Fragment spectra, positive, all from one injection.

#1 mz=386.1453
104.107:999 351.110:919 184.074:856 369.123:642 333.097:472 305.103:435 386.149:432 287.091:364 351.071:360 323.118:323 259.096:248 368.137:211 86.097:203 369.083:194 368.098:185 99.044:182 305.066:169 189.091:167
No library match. No formula scored well. By mass alone: 104.107 C5H14NO+, 99.044 C5H7O2+, 86.097 C5H12N+. Retention time: 123 s.

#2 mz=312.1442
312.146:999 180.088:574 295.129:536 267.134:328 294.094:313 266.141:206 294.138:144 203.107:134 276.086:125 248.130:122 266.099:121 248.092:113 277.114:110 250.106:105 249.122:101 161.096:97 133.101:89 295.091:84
Likely formula C15H21NO6 ([M+H]+, ion C15H22NO6+). Retention time: 124 s.

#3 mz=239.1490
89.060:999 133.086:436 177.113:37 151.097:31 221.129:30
Likely pentaethylene glycol, OCCOCCOCCOCCOCCO (C10H22O6, [M+H]+). Class: Organooxygen compounds. Retention time: 125 s.
Peak formulas, by exact mass: 133.086 C6H13O3+ (piece *CCOCCOCCO); 89.060 C4H9O2+ (piece *CCOCCO)
Possible structures for C10H22O6 [M+H]+ (probability): 90% pentaethylene glycol, OCCOCCOCCOCCOCCO; 10% none of these

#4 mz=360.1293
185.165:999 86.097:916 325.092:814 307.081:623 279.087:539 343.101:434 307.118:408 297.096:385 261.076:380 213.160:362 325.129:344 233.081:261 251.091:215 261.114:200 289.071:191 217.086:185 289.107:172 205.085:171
Composition C15H22NO9+; not identified further. Retention time: 125 s.
Peak formulas, by exact mass: 325.092 C15H17O8+ (loss of H2O + NH3); 307.081 C15H15O7+ (loss of 2 H2O + NH3); 297.096 C14H17O7+ (loss of CH5NO2); 289.071 C15H13O6+ (loss of H9NO3); 279.087 C14H15O6+ (loss of CH7NO3); 261.076 C14H13O5+ (loss of CH9NO4); 251.091 C13H15O5+; 233.081 C13H13O4+; 217.086 C13H13O3+; 205.085 C12H13O3+

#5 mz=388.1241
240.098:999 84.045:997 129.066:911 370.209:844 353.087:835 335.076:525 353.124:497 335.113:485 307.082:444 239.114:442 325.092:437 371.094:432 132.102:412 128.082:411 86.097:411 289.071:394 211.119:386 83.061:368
Composition C16H22NO10+; not identified further. Retention time: 127 s.

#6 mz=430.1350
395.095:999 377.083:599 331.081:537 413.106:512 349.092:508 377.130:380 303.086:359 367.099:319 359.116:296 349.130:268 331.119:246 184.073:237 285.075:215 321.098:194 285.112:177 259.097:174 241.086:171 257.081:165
Likely formula C18H20O11 ([M+NH4]+, ion C18H24NO11+). Retention time: 128 s.
Peak formulas, by exact mass: 349.092 C17H17O8+ (loss of CH7NO3); 331.081 C17H15O7+ (loss of CH9NO4); 321.098 C16H17O7+; 303.086 C16H15O6+; 285.112 C17H17O4+; 259.097 C15H15O4+; 257.081 C15H13O4+; 241.086 C15H13O3+; 184.073 C9H12O4+•

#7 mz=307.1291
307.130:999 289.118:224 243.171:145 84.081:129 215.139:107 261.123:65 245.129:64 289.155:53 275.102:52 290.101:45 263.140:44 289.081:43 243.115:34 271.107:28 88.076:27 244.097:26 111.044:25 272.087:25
Ion formula probably C15H19N2O5+. Retention time: 132 s.
Peak formulas, by exact mass: 307.130 precursor; 289.118 C15H17N2O4+ (loss of H2O); 275.102 C14H15N2O4+ (loss of CH4O); 271.107 C15H15N2O3+ (loss of 2 H2O); 263.140 C14H19N2O3+ (loss of CO2); 261.123 C14H17N2O3+ (loss of CH2O2); 245.129 C14H17N2O2+ (loss of CH2O3); 244.097 C14H14NO3+ (loss of CH5NO2); 111.044 C6H7O2+; 88.076 C4H10NO+; 84.081 C5H10N+

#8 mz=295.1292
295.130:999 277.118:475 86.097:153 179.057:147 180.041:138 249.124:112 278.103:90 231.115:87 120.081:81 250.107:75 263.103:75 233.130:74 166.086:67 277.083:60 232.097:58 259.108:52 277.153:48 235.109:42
Ion formula probably C14H19N2O5+. Retention time: 136 s.
Peak formulas, by exact mass: 295.130 precursor; 278.103 C14H16NO5+ (loss of NH3); 277.118 C14H17N2O4+ (loss of H2O); 263.103 C13H15N2O4+ (loss of CH4O); 259.108 C14H15N2O3+ (loss of 2 H2O); 250.107 C13H16NO4+ (loss of CH3NO); 249.124 C13H17N2O3+ (loss of CH2O2); 235.109 C12H15N2O3+ (loss of C2H4O2); 232.097 C13H14NO3+ (loss of CH5NO2); 166.086 C9H12NO2+; 120.081 C8H10N+; 86.097 C5H12N+

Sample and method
Source given for the study: Ocean Environmental Samples
Mass spectrometer: Q Exactive
Study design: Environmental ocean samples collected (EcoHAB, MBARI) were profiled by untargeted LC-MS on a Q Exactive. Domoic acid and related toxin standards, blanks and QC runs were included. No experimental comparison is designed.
Method: Q Exactive
Title: 220420 EcoHABMBARI0421 EnvMetabOrbi
Tags: Ocean
